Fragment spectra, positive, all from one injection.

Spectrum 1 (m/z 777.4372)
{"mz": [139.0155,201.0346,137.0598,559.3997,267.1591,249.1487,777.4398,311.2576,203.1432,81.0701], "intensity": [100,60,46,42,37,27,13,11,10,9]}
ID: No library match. No formula scored well. Small ions: 137.0598 C8H9O2+, 81.0701 C6H9+. Elutes at 10.5 min.

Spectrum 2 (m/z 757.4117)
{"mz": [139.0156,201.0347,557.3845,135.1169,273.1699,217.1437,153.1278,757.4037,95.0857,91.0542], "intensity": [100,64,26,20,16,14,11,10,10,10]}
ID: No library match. No formula scored well. Small ions: 153.1278 C10H17O+, 135.1169 C10H15+, 95.0857 C7H11+, 91.0542 C7H7+. Elutes at 10.4 min.

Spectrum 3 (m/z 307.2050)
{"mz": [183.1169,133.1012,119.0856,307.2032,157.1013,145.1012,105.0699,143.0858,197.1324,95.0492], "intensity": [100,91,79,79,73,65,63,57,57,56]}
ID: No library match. Tentative formulas, best first: C22H27O+, score 0.87. Under C22H27O+: main product ions: 197.1324 C15H17+, 183.1169 C14H15+, 157.1013 C12H13+, 145.1012 C11H13+, 143.0858 C11H11+, 133.1012 C10H13+, 119.0856 C9H11+, 105.0699 C8H9+, 95.0492 C6H7O+. Elutes at 10.4 min.

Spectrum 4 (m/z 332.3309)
{"mz": [332.3312,91.0543,240.2687,272.1724], "intensity": [100,43,26,1], "ion": ["C23H42N+ precursor","C7H7+","C16H34N+ loss of C7H8",""]}
ID: Tentatively Benzyl-dimethyl-tetradecylammonium, CCCCCCCCCCCCCC[N+](C)(C)Cc1ccccc1 or a related isomer (C23H42N, [M]+). Likely class: Benzene and substituted derivatives. Elutes at 10.5 min.
Candidates, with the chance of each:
- Benzyl-dimethyl-tetradecylammonium, CCCCCCCCCCCCCC[N+](C)(C)Cc1ccccc1 as [M]+, p=0.60
- N-benzyl-14-methylpentadecan-1-amine, CC(C)CCCCCCCCCCCCCNCc1ccccc1 as [M+H]+, p=0.03
- Piptamine(antibiotic), CCCCCCCCCCCCCCCN(C)Cc1ccccc1 as [M+H]+, p=0.03
- something else, p=0.34

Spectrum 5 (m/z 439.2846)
{"mz": [407.2590,207.1381,95.0493,357.1477,151.0756,231.1384,123.0806,111.0806,171.1172,179.1069], "intensity": [100,61,58,52,48,46,34,32,26,26], "ion": ["C27H35O3+ loss of CH4O","C13H19O2+","C6H7O+","","C9H11O2+","C15H19O2+","C8H11O+","C7H11O+","C13H15+","C11H15O2+"]}
ID: Ion formula probably C28H39O4+. Elutes at 10.4 min.

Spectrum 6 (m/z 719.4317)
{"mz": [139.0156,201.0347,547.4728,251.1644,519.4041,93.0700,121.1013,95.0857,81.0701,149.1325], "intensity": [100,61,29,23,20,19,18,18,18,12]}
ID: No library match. No formula scored well. Small ions: 149.1325 C11H17+, 121.1013 C9H13+, 95.0857 C7H11+, 93.0700 C7H9+, 81.0701 C6H9+. Elutes at 10.5 min.

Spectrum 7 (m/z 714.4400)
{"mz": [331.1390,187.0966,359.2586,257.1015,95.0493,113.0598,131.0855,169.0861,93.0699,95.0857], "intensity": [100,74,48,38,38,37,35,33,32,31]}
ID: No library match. No formula scored well. Small ions: 169.0861 C9H13O3+, 131.0855 C10H11+, 113.0598 C6H9O2+, 95.0857 C7H11+, 95.0493 C6H7O+, 93.0699 C7H9+. Elutes at 10.7 min.

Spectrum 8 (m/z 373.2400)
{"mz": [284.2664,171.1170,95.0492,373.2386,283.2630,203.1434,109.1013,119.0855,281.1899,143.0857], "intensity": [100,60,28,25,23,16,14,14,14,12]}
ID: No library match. No formula scored well. Small ions: 171.1170 C13H15+, 143.0857 C11H11+, 119.0855 C9H11+, 109.1013 C8H13+, 95.0492 C6H7O+. Elutes at 10.6 min.

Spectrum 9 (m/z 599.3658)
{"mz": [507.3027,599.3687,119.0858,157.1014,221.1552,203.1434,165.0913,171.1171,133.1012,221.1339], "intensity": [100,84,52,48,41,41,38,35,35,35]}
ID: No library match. No formula scored well. Small ions: 171.1171 C13H15+, 165.0913 C10H13O2+, 157.1014 C12H13+, 133.1012 C10H13+, 119.0858 C9H11+. Elutes at 10.3 min.

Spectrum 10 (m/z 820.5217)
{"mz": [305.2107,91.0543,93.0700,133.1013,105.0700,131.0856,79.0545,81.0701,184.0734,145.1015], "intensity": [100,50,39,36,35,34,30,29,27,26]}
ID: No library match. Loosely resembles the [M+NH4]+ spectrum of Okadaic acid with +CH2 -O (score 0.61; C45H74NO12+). No formula scored well. Small ions: 145.1015 C11H13+, 133.1013 C10H13+, 131.0856 C10H11+, 105.0700 C8H9+, 93.0700 C7H9+, 91.0543 C7H7+, 81.0701 C6H9+, 79.0545 C6H7+. Often a marker: 91.0543 (benzyl or tropylium); isomers are possible. Elutes at 10.8 min.

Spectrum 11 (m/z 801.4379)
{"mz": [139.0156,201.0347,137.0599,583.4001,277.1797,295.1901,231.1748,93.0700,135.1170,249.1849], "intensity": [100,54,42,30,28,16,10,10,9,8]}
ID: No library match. No formula scored well. Small ions: 137.0599 C8H9O2+, 135.1170 C10H15+, 93.0700 C7H9+. Elutes at 10.3 min.

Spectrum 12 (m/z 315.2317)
{"mz": [315.2318,117.0699,131.0856,145.1013,283.2054,173.1326,159.1170,265.1949,91.0543,81.0701], "intensity": [100,67,40,34,32,31,28,25,21,19], "ion": ["C21H31O2+ precursor","C9H9+","C10H11+","C11H13+","C20H27O+ loss of CH4O","C13H17+","C12H15+","C20H25+ loss of CH6O2","C7H7+","C6H9+"]}
ID: Tentatively the lipid FA 20:5;O methyl ester (C21H32O3, [M+H-H2O]+). Elutes at 10.7 min.

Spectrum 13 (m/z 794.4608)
{"mz": [137.0598,277.1796,635.4313,295.1902,184.0736,351.2167,231.1746,249.1846,111.0441,203.1794], "intensity": [100,86,81,52,47,34,26,22,17,17], "ion": ["C8H9O2+","C17H25O3+","C40H59O6+","C17H27O4+","C5H15NO4P+","C20H31O5+","C16H23O+","C16H25O2+","C6H7O2+","C15H23+"]}
ID: Ion formula probably C42H69NO11P+. Elutes at 10.6 min.

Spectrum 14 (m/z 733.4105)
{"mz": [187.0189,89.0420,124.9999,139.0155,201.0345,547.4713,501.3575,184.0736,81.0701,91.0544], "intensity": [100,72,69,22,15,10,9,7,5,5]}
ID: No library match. Tentative formulas, best first: C42H62NaO7S+, score 0.14. Small ions: 81.0701 C6H9+. Elutes at 10.5 min.

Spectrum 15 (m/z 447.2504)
{"mz": [447.2517,136.9999,155.0105,311.2575,98.9842,83.0857,97.1013,193.0261,121.1012,237.2216], "intensity": [100,100,92,87,49,36,32,17,15,15], "ion": ["C22H40O7P+ precursor","C3H6O4P+","C3H8O5P+","C19H35O3+","H4O4P+","C6H11+","C7H13+","C6H10O5P+","C9H13+","C16H29O+"]}
ID: Ion formula probably C22H40O7P+. Likely class: Glycerophospholipids. Elutes at 10.5 min.

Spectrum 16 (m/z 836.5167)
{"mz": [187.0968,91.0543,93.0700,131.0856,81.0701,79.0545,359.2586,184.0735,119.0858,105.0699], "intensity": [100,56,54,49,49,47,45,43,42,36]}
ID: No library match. No formula scored well. Small ions: 131.0856 C10H11+, 119.0858 C9H11+, 105.0699 C8H9+, 93.0700 C7H9+, 91.0543 C7H7+, 81.0701 C6H9+, 79.0545 C6H7+. Often a marker: 91.0543 (benzyl or tropylium); isomers are possible. Elutes at 10.4 min.

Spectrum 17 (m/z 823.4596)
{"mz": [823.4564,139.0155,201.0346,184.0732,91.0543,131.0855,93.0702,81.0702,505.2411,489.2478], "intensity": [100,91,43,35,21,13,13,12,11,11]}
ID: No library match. No formula scored well. Small ions: 131.0855 C10H11+, 93.0702 C7H9+, 91.0543 C7H7+, 81.0702 C6H9+. Often a marker: 91.0543 (benzyl or tropylium); isomers are possible. Elutes at 10.5 min.

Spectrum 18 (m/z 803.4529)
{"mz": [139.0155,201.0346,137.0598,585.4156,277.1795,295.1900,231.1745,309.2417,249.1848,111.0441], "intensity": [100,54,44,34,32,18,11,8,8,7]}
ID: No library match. No formula scored well. Small ions: 137.0598 C8H9O2+, 111.0441 C6H7O2+. Elutes at 10.5 min.

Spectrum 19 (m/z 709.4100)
{"mz": [139.0155,201.0346,509.3840,135.1169,255.1590,217.1438,153.1275,95.0856,81.0701,311.2582], "intensity": [100,65,46,20,13,13,12,10,9,8], "ion": ["","","","C10H15+","C14H23O4+","C11H21O4+","C10H17O+","C7H11+","C6H9+","C19H35O3+"]}
ID: Ion formula probably C43H58NaO7+. Another ion of the same compound would help confirm this. Elutes at 10.5 min.

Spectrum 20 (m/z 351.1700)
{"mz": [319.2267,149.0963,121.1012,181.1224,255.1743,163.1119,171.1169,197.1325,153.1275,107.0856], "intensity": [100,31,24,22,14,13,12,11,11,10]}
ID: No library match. No formula scored well. Small ions: 171.1169 C13H15+, 163.1119 C11H15O+, 153.1275 C10H17O+, 149.0963 C10H13O+, 121.1012 C9H13+, 107.0856 C8H11+. Elutes at 10.6 min.

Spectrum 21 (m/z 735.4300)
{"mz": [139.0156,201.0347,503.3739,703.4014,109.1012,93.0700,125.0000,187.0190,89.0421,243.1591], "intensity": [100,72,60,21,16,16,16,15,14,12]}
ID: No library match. No formula scored well. Small ions: 109.1012 C8H13+, 93.0700 C7H9+. Elutes at 10.8 min.

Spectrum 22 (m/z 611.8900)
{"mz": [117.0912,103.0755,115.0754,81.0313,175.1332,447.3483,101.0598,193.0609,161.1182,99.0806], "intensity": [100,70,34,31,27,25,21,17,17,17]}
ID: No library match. No formula scored well. Small ions: 117.0912 C6H13O2+, 115.0754 C6H11O2+, 103.0755 C5H11O2+, 101.0598 C5H9O2+, 99.0806 C6H11O+. Elutes at 10.6 min.

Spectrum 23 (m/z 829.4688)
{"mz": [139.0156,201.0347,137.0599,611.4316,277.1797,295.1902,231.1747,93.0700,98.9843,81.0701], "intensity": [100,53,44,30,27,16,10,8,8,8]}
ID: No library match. No formula scored well. Small ions: 137.0599 C8H9O2+, 93.0700 C7H9+, 81.0701 C6H9+. Elutes at 10.7 min.

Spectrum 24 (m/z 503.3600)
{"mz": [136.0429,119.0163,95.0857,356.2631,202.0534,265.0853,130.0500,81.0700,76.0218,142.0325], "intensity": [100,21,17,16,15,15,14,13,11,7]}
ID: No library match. No formula scored well. Small ions: 130.0500 C5H8NO3+, 95.0857 C7H11+, 81.0700 C6H9+. Elutes at 10.6 min.

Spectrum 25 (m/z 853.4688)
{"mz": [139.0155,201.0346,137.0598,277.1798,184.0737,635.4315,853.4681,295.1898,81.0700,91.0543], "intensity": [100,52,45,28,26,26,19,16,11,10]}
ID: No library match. No formula scored well. Small ions: 137.0598 C8H9O2+, 91.0543 C7H7+, 81.0700 C6H9+. Elutes at 10.6 min.

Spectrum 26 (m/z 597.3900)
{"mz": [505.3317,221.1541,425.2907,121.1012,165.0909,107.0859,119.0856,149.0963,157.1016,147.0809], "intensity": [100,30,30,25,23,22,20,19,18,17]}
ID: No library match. No formula scored well. Small ions: 157.1016 C12H13+, 149.0963 C10H13O+, 121.1012 C9H13+, 119.0856 C9H11+, 107.0859 C8H11+. Elutes at 10.4 min.

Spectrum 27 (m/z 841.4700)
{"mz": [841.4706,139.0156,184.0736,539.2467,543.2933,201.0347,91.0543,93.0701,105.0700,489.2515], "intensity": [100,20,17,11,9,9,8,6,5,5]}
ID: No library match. No formula scored well. Small ions: 105.0700 C8H9+, 93.0701 C7H9+, 91.0543 C7H7+. Often a marker: 91.0543 (benzyl or tropylium); isomers are possible. Elutes at 10.5 min.

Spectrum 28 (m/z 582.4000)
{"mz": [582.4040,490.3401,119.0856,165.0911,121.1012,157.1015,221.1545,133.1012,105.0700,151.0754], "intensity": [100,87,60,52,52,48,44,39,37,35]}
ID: Ion formula probably C40H53O3+. The selected precursor is its M+1 isotope peak. Elutes at 10.4 min.

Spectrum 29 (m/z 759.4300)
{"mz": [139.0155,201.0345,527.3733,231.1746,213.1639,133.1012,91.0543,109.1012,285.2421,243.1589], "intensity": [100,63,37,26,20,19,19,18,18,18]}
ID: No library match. No formula scored well. Small ions: 133.1012 C10H13+, 109.1012 C8H13+, 91.0543 C7H7+. Often a marker: 91.0543 (benzyl or tropylium); isomers are possible. Elutes at 10.6 min.

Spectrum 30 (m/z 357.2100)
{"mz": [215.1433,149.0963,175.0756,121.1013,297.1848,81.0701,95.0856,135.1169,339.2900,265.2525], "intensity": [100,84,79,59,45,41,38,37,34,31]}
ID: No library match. No formula scored well. Small ions: 149.0963 C10H13O+, 135.1169 C10H15+, 121.1013 C9H13+, 95.0856 C7H11+, 81.0701 C6H9+. Elutes at 10.7 min.

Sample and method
Species: Pseudo-nitzschia galaxiae
Acquired on: Q-Exactive
Extract: unfiltered
Material: culture dissolved organic matter
Dataset: Pseudonitzschia Metabolomes
Keywords: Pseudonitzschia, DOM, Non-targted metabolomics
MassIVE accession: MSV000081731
